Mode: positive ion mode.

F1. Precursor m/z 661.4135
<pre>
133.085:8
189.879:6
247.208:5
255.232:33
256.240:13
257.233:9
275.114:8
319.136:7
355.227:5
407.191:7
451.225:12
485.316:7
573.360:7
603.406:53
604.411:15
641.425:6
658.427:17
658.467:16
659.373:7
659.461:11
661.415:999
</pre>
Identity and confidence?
The ion is C32H62NaO12+. A better scan would help confirm this. Retention time: 6.9 min.

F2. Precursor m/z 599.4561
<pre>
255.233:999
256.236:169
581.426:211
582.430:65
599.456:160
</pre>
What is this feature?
Ion formula probably C31H65O10+. What was isolated is the M+2 isotope of that ion. Retention time: 7.0 min.

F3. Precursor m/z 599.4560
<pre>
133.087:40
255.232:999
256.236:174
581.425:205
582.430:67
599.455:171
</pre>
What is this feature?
Ion formula probably C31H65O10+. What was isolated is the M+2 isotope of that ion. Retention time: 7.0 min.

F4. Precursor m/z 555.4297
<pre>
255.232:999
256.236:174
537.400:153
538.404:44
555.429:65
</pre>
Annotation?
Ion formula probably C29H61O9+. What was isolated is the M+2 isotope of that ion. Retention time: 7.0 min.

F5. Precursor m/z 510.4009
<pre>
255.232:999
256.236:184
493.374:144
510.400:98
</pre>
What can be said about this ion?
[M+NH4]+ of C26H52O8; a weak lead is CCCCCCCCCCCCCC(=O)OCCOCCOCCOCCOCCOCCO or something close to it. Class: Fatty Acyls. Retention time: 7.0 min.
Structure candidates for C26H52O8 [M+NH4]+, most likely first: 60% CCCCCCCCCCCCCC(=O)OCCOCCOCCOCCOCCOCCO | 40% none of these
Fragment ions: 255.232: C16H31O2+ | 493.374: C26H53O8+ (NH3 lost) | 510.400: precursor

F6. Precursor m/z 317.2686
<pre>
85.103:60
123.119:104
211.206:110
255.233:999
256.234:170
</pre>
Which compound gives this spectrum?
Likely 2-(2-hydroxyethoxy)ethyl tetradecanoate, CCCCCCCCCCCCCC(=O)OCCOCCO or a close isomer (C18H36O4, [M+H]+). Class: Fatty Acyls. A better scan would help confirm this. Retention time: 7.1 min.
Structure candidates for C18H36O4 [M+H]+, most likely first: 70% 2-(2-hydroxyethoxy)ethyl tetradecanoate, CCCCCCCCCCCCCC(=O)OCCOCCO | 30% none of these
Fragment ions: 211.206: C14H27O+ (C4H10O3 lost) | 255.233: C16H31O2+ (C2H6O2 lost)

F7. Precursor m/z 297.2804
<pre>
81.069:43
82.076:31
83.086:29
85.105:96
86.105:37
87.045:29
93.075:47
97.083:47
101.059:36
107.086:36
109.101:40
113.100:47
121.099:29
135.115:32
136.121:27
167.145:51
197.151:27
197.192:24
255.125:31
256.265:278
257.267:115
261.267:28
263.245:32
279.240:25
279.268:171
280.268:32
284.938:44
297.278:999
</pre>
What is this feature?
The ion is C19H37O2+. A better scan would help confirm this. Retention time: 7.1 min.

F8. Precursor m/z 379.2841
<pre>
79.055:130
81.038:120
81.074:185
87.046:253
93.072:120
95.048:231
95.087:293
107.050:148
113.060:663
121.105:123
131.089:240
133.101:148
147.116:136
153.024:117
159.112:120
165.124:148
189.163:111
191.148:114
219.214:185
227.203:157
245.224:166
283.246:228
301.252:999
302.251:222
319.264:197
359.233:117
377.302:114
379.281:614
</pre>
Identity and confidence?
Losses from the precursor: C2H4O2 to 319.264. Ranked ion formulas (unconfirmed): C23H39O4+ (score 0.88, explains 41%). Under C23H39O4+: assigned ions: 319.264 C21H35O2+, 301.252 C21H33O+, 133.101 C10H13+, 113.060 C6H9O2+, 107.050 C7H7O+, 95.087 C7H11+, 79.055 C6H7+. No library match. Retention time: 7.2 min.

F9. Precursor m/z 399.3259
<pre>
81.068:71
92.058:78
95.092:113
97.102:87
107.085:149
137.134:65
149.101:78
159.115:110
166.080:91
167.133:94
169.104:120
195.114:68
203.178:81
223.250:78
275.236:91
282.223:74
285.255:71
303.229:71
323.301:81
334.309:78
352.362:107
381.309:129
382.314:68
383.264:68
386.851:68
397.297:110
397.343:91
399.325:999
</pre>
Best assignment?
Ion formula probably C27H43O2+. Retention time: 7.2 min.

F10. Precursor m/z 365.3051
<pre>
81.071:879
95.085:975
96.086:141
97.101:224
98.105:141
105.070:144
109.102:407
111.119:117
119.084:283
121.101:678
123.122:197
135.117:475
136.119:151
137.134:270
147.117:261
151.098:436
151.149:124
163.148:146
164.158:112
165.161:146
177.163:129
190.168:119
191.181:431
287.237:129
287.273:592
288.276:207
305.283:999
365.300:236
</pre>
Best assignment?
The ion is C23H41O3+. Retention time: 7.3 min.
Fragment ions: 81.071: C6H9+ | 95.085: C7H11+ | 97.101: C7H13+ | 105.070: C8H9+ | 109.102: C8H13+ | 121.101: C9H13+ | 135.117: C10H15+ | 147.117: C11H15+ | 151.149: C11H19+ | 163.148: C12H19+ | 191.181: C14H23+ (C9H18O3 lost) | 287.237: C20H31O+ (C3H10O2 lost) | 287.273: C21H35+ (C2H6O3 lost)

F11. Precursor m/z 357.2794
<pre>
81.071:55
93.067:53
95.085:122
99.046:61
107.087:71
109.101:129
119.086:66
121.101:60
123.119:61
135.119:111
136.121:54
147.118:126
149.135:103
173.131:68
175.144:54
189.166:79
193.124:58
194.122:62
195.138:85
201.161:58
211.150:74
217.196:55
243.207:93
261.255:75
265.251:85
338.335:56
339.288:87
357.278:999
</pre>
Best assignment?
The ion is C24H37O2+. Retention time: 7.4 min.

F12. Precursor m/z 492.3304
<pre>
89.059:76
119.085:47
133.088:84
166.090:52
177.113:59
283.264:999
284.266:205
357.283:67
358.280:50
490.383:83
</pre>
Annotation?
Ion formula probably C28H46NO6+. A better scan would help confirm this. Retention time: 7.4 min.
Fragment ions: 119.085: C9H11+ | 283.264: C18H35O2+

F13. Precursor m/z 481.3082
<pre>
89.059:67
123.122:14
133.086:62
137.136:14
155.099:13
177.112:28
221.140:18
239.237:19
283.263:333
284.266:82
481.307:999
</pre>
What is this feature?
Ion formula probably C29H46KO3+. Another ion of the same compound would help confirm this. Retention time: 7.4 min.
Fragment ions: 239.237: C16H31O+ | 283.263: C18H35O2+ (C11H11KO lost) | 481.307: precursor

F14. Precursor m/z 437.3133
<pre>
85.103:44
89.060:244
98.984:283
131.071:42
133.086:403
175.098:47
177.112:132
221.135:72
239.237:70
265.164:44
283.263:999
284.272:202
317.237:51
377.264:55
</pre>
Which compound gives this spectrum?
Ion formula probably C28H41N2O2+. A better scan would help confirm this. Retention time: 7.4 min.
Fragment ions: 239.237: C16H31O+ (C12H10N2O lost) | 283.263: C18H35O2+ (C10H6N2 lost)

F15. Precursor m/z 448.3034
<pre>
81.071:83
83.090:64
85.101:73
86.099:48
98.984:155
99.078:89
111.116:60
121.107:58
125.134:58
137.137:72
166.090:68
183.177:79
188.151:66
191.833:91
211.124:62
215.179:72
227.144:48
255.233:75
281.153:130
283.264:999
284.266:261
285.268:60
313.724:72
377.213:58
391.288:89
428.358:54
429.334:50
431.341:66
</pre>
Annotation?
The ion is C26H42NO5+. A better scan would help confirm this. Retention time: 7.4 min.
Fragment ions: 85.101: C6H13+ | 111.116: C8H15+ | 215.179: C16H23+ | 227.144: C16H19O+ | 255.233: C16H31O2+ (C10H11NO3 lost) | 283.264: C18H35O2+ (C8H7NO3 lost) | 391.288: C24H39O4+ (C2H3NO lost)

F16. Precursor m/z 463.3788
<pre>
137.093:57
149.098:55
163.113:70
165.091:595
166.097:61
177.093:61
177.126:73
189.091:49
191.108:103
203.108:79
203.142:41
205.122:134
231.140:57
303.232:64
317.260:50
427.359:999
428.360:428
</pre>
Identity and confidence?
[M+H]+ of C29H50O4; a weak lead is Cc1c(C)c2c(c(C)c1O)CCC(C)(CCCC(C)CCCC(C)(O)CCCC(C)(C)O)O2 or something close to it. Class: Prenol lipids. Retention time: 7.5 min.
Structure candidates for C29H50O4 [M+H]+, most likely first: 37% Cc1c(C)c2c(c(C)c1O)CCC(C)(CCCC(C)CCCC(C)(O)CCCC(C)(C)O)O2 | 10% CC1=C(C)C(=O)C(CCC(C)(O)CCCC(C)CCCC(C)CCCC(C)(C)O)=C(C)C1=O | 9% Cc1c(C)c2c(c(C)c1O)CCC(C)(CCCC(C)CC(O)CC(C)CCCC(C)(C)O)O2 | 4% Cc1c(C)c2c(c(C)c1O)CC(O)C(C)(CCCC(C)CCCC(C)CCCC(C)CO)O2 (in silico) | 40% none of these
Fragment ions: 163.113: C11H15O+ | 165.091: C10H13O2+ | 189.091: C12H13O2+ | 191.108: C12H15O2+ | 203.108: C13H15O2+ | 205.122: C13H17O2+ | 231.140: C15H19O2+ | 303.232: C20H31O2+ (C9H20O2 lost) | 427.359: C29H47O2+ (2 H2O lost)

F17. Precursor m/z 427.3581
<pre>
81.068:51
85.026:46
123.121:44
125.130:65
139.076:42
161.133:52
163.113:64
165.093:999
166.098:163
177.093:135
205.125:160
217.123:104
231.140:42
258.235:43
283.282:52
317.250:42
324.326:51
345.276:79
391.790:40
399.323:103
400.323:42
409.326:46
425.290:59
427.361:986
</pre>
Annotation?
Ion formula probably C29H47O2+. Retention time: 7.5 min.

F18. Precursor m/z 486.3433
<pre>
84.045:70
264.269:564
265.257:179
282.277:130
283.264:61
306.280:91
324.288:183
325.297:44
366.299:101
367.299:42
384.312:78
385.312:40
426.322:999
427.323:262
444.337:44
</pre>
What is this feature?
[M+H]+ of C26H47NO7; a weak lead is [(2S,3S,4R)-2-acetamido-3,4-diacetyloxyoctadecyl] acetate, CCCCCCCCCCCCCCC(OC(C)=O)C(OC(C)=O)C(COC(C)=O)NC(C)=O or something close to it. Class: Carboxylic acids and derivatives. Retention time: 7.5 min.
Structure candidates for C26H47NO7 [M+H]+, most likely first: 58% [(2S,3S,4R)-2-acetamido-3,4-diacetyloxyoctadecyl] acetate, CCCCCCCCCCCCCCC(OC(C)=O)C(OC(C)=O)C(COC(C)=O)NC(C)=O | 5% CC(=O)NC(COC(C)=O)C(OC(C)=O)C(CCCCCCCCCCCC(C)C)OC(C)=O (in silico) | 37% none of these
Fragment ions: 84.045: C4H6NO+ | 264.269: C18H34N+ | 283.264: C18H35O2+ | 306.280: C20H36NO+ (C6H12O6 lost) | 384.312: C22H42NO4+ (C4H6O3 lost) | 426.322: C24H44NO5+ (C2H4O2 lost)

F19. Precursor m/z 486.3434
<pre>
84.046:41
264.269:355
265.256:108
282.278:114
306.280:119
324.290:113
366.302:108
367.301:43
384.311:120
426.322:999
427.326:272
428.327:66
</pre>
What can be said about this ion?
[M+H]+ of C26H47NO7; a weak lead is [(2S,3S,4R)-2-acetamido-3,4-diacetyloxyoctadecyl] acetate, CCCCCCCCCCCCCCC(OC(C)=O)C(OC(C)=O)C(COC(C)=O)NC(C)=O or something close to it. Class: Carboxylic acids and derivatives. Retention time: 7.6 min.
Structure candidates for C26H47NO7 [M+H]+, most likely first: 59% [(2S,3S,4R)-2-acetamido-3,4-diacetyloxyoctadecyl] acetate, CCCCCCCCCCCCCCC(OC(C)=O)C(OC(C)=O)C(COC(C)=O)NC(C)=O | 5% CC(=O)NC(COC(C)=O)C(OC(C)=O)C(CCCCCCCCCCCC(C)C)OC(C)=O (in silico) | 36% none of these
Fragment ions: 264.269: C18H34N+ | 306.280: C20H36NO+ (C6H12O6 lost) | 324.290: C20H38NO2+ (C6H10O5 lost) | 366.302: C22H40NO3+ (C4H8O4 lost) | 384.311: C22H42NO4+ (C4H6O3 lost) | 426.322: C24H44NO5+ (C2H4O2 lost)

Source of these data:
Organism: Homo sapiens
Instrument: maXis impact HD
Study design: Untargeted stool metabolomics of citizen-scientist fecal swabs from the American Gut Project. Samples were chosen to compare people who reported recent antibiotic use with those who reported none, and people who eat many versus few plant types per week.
Extract: 90% ethanol-water
Method: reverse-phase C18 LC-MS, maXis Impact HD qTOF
Material: stool (fecal swab)
Title: American Gut Phase 1 - Metabolomics
Accession: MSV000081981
